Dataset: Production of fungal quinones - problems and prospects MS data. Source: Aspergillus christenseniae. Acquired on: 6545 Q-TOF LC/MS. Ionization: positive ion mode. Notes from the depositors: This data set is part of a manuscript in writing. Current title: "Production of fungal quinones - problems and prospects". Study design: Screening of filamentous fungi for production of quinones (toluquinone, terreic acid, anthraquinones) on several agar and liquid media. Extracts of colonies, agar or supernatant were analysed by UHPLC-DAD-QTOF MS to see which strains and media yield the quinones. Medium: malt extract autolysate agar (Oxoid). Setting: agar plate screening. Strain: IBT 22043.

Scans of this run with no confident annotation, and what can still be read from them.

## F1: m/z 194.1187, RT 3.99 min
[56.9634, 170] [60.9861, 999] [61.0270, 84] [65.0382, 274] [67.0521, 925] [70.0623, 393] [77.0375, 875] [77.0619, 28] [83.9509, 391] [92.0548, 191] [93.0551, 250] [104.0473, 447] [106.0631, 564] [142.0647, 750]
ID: C11H16NO2+; most likely C11H15NO2 as [M+H]+. No structure assigned. Much of the strong signal is not assigned to this ion.

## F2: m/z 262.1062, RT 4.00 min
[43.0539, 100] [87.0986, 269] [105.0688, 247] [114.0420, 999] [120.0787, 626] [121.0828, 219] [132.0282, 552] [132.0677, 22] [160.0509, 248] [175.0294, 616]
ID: Tentative composition C12H17NNaO4+. This scan alone may not settle the call.

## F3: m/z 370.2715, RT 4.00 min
[70.0646, 172][C4H8N+] [117.0909, 25][C6H13O2+] [158.1183, 9] [160.1318, 205][C8H18NO2+] [163.0030, 16] [169.1311, 28] [173.0641, 22] [183.1481, 74][C10H19N2O+] [197.1277, 162][C10H17N2O2+] [211.1432, 150][C11H19N2O2+] [211.1785, 31][C12H23N2O+] [239.1744, 200][C13H23N2O2+] [245.0319, 12] [248.8390, 20] [257.1857, 300][C16H23N3+•] [257.2282, 6] [262.1832, 38] [271.2003, 96][C14H27N2O3+ (loss of C5H9NO)] [307.1681, 58] [308.1744, 9] [334.0889, 27] [341.1828, 12] [353.2441, 12] [370.2698, 999][C19H36N3O4+ (precursor)]
ID: C19H36N3O4+; most likely C19H35N3O4 as [M+H]+. No structure assigned. (p = 0.90).
Possible structures for C19H35N3O4 [M+H]+ (probability): CCCCCCC(N)C(=O)N1CCCC1C(=O)NC(C(=O)O)C(C)CC, p=0.06; CCOC(=O)C(CC(C)C)NC(=O)C1CCCN1C(=O)C(N)CC(C)C (in silico), p=0.04; other, p=0.90

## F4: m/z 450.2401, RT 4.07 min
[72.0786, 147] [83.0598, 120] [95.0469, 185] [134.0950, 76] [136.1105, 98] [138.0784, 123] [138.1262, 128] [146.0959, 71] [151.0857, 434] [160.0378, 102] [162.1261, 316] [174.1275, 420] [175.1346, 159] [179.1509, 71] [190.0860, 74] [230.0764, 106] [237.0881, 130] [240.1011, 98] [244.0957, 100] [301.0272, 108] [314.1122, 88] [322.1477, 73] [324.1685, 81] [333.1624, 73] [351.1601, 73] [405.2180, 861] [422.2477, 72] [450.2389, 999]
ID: Low-mass fragments fit 174.1275 C12H16N+, 162.1261 C11H16N+, 151.0857 C8H11N2O+, 146.0959 C10H12N+, 138.1262 C9H16N+, 136.1105 C9H14N+, 134.0950 C9H12N+, 83.0598 C4H7N2+. No confident formula. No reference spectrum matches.

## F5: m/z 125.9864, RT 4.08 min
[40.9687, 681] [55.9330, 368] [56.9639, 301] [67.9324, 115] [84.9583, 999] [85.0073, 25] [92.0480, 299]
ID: Likely inorganic or metal-containing ion. (p = 0.80)

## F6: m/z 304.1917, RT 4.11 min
[70.0631, 64] [109.0992, 14] [122.0350, 16] [133.1020, 50] [137.0593, 999][C8H9O2+] [137.1649, 16] [138.0934, 13] [151.1114, 113][C10H15O+] [155.0794, 13] [168.1379, 408][C10H18NO+] [180.1384, 23] [188.1423, 40][C13H18N+] [226.0830, 35] [231.1052, 46] [234.8032, 12] [244.0902, 39] [262.1077, 25] [276.0825, 14] [286.1062, 51] [304.1941, 21]
ID: The ion is C18H26NO3+. Likely class: Phenols. This scan alone may not settle the call. (p = 0.98)

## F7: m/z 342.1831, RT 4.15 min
[86.0952, 213][C5H12N+] [98.0967, 40][C6H12N+] [110.0957, 999][C7H12N+] [126.0896, 121][C7H12NO+] [145.0758, 245][C9H9N2+] [146.0963, 76][C10H12N+] [151.1109, 389][C10H15O+] [151.1236, 196] [172.0062, 245] [198.1268, 113][C14H16N+] [209.0488, 186] [210.0594, 45] [215.0791, 256][C12H11N2O2+] [215.1187, 12] [217.0993, 55][C17H13+] [222.0319, 35] [222.0862, 179][C10H12N3O3+] [229.0953, 401][C13H13N2O2+] [237.1407, 133] [241.1679, 61][C16H21N2+] [245.0478, 162] [264.0967, 82] [265.0524, 47] [268.1788, 177][C17H22N3+ (loss of C2H2O3)] [297.1592, 156][C18H21N2O2+ (loss of CH3NO)] [314.1854, 191][C18H24N3O2+ (loss of CO)] [314.2956, 107] [325.0784, 280]
ID: Tentative composition C19H24N3O3+. (p = 0.53).
Possible structures for C19H23N3O3 [M+H]+ (probability): espatropate, O=C(OC1CN2CCC1CC2)C(CO)(c1ccccc1)n1ccnc1, p=0.19; other, p=0.81

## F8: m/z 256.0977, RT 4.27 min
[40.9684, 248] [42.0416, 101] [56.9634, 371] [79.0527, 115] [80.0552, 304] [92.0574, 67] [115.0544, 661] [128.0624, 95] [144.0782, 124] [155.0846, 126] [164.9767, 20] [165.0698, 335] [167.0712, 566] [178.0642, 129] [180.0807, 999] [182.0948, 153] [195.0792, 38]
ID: C15H14NO3+; most likely C15H13NO3 as [M+H]+. No structure assigned.

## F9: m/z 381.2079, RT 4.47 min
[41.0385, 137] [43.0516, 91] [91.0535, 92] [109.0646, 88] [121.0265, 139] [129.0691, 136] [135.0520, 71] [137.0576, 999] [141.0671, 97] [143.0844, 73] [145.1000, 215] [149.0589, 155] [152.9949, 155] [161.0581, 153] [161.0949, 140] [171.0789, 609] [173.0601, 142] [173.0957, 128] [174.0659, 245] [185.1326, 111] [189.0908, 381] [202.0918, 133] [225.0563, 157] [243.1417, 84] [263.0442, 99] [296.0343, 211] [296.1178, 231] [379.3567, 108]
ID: Tentative composition C24H29O4+.

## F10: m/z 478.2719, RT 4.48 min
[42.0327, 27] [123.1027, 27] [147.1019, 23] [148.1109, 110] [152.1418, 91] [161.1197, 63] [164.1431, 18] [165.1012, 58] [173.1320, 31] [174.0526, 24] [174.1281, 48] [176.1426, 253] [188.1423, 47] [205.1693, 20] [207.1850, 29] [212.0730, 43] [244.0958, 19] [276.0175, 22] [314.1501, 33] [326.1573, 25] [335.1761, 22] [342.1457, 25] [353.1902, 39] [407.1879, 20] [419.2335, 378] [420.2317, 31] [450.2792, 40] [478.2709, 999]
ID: Low-mass fragments fit 173.1320 C13H17+, 152.1418 C10H18N+, 148.1109 C10H14N+, 42.0327 C2H4N+. No confident formula. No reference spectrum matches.

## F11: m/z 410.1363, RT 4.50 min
[55.0172, 61][C3H3O+] [58.9936, 33] [74.0960, 42] [130.1574, 71] [166.0838, 25] [173.0861, 33] [179.0612, 36] [180.0781, 18] [181.0533, 16] [186.2221, 216] [187.2237, 25] [204.0671, 27] [205.0804, 27] [205.2528, 23] [206.0819, 111][C14H10N2+•] [207.0898, 82][C14H11N2+] [209.0719, 30] [212.1044, 17] [221.0665, 42] [233.0686, 19] [234.0824, 30] [235.0874, 167] [241.0712, 62] [245.0748, 19] [263.0806, 999][C16H11N2O2+] [263.2268, 19] [263.7990, 17] [333.1097, 29]
ID: Tentative composition C21H20N3O6+. (p = 0.62).
Possible structures for C21H19N3O6 [M+H]+ (probability): O=C(O)CCC(NC(=O)c1cccc(Cc2n[nH]c(=O)c3ccccc23)c1)C(=O)O (in silico), p=0.07; CC(O)C(NC(=O)c1cc2c([nH]c3ccccc32)c(-c2ccc(CO)o2)n1)C(=O)O (in silico), p=0.07; other, p=0.86

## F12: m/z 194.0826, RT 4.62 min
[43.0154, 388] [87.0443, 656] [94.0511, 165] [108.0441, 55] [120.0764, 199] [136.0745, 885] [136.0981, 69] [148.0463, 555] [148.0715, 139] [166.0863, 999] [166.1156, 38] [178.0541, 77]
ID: Tentative composition C10H12NO3+. The call may need more than this one scan.

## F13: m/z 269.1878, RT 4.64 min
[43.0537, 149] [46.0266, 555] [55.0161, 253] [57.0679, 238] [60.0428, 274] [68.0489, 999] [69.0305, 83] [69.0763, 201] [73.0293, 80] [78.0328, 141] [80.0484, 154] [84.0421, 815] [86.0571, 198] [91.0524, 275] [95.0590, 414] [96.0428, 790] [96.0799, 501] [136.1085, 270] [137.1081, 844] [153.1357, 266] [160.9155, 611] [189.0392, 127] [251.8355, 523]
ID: Tentative composition C14H25N2O3+. Much of the strong signal is not assigned to this ion.

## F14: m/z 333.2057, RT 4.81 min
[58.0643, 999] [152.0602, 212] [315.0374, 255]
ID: The ion is C18H30NaO4+. Another ion of the same compound would help confirm this. Much of the strong signal is not assigned to this ion.

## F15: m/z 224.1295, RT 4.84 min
[43.0535, 387][C3H7+] [51.0211, 373] [52.9467, 363] [53.0373, 470][C4H5+] [54.0312, 272] [55.0536, 346][C4H7+] [68.0490, 254][C4H6N+] [69.0317, 237] [69.0677, 179] [70.0282, 443][C3H4NO+] [70.0645, 171][C4H8N+] [79.0528, 428][C6H7+] [80.0115, 536] [83.0131, 999][C4H3O2+] [84.0777, 195] [93.0567, 168][C6H7N+•] [94.0649, 257][C6H8N+] [95.0491, 185][C6H7O+] [96.0450, 151] [96.9354, 225] [98.0587, 317][C5H8NO+] [107.0726, 459][C7H9N+•] [110.0578, 299] [111.0426, 205][C6H7O2+] [111.0645, 432] [122.0615, 428] [126.0534, 525][C6H8NO2+ (loss of C6H10O)] [159.0774, 296]
ID: Tentative composition C12H18NO3+. (p = 0.80)

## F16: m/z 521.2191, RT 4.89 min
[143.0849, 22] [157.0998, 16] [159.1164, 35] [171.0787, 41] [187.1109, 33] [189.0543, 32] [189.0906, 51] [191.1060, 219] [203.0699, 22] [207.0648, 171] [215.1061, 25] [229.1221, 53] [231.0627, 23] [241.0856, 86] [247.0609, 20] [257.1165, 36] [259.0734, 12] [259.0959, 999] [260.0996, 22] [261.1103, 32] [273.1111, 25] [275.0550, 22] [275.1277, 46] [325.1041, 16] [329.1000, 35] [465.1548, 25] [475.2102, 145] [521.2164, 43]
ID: Candidate ion formulas, none certain: C30H33O8+, score 0.73. Assuming C30H33O8+: peaks explained: 475.2102 C29H31O6+, 259.0959 C15H15O4+, 241.0856 C15H13O3+, 207.0648 C11H11O4+, 191.1060 C12H15O2+, 189.0906 C12H13O2+, 171.0787 C12H11O+. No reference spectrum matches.

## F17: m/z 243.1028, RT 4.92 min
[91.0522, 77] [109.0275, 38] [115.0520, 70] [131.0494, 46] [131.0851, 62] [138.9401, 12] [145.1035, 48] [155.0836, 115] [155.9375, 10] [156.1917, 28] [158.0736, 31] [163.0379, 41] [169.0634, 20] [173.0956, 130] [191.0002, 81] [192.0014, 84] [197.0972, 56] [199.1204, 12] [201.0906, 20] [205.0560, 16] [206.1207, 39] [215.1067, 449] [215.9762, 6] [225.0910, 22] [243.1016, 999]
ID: Low-mass fragments fit 131.0851 C10H11+. No confident formula. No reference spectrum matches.

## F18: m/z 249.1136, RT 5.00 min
[123.0449, 151] [145.1007, 506][C11H13+] [183.0195, 126] [191.0019, 88] [193.0471, 999][C10H9O4+ (loss of C4H8)] [195.2477, 141] [203.1083, 335] [207.1245, 148] [231.0076, 253] [231.1149, 216] [249.1116, 126][C14H17O4+ (precursor)]
ID: Tentative composition C14H17O4+. (p = 0.88).
Possible structures for C14H16O4 [M+H]+ (probability): 4-butoxy-6H-isochromene-7-carboxylic acid, CCCCOC1=COC=C2C=C(C(=O)O)CC=C21, p=0.17; methyl 4-methoxy-3-(3-methylbut-2-enoyl)benzoate, COC(=O)c1ccc(OC)c(C(=O)C=C(C)C)c1, p=0.05; 2-(2,2-dimethyl-4-oxo-3H-chromen-6-yl)propanoic acid, CC(C(=O)O)c1ccc2c(c1)C(=O)CC(C)(C)O2, p=0.03; other, p=0.75

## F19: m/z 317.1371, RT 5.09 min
[171.0465, 212] [257.0779, 999][C13H14NaO4+ (loss of C3H8O)] [257.1666, 52] [257.2500, 18] [257.3186, 29] [277.1673, 29]
ID: Tentative composition C16H22NaO5+. This scan alone may not settle the call. (p = 0.79)
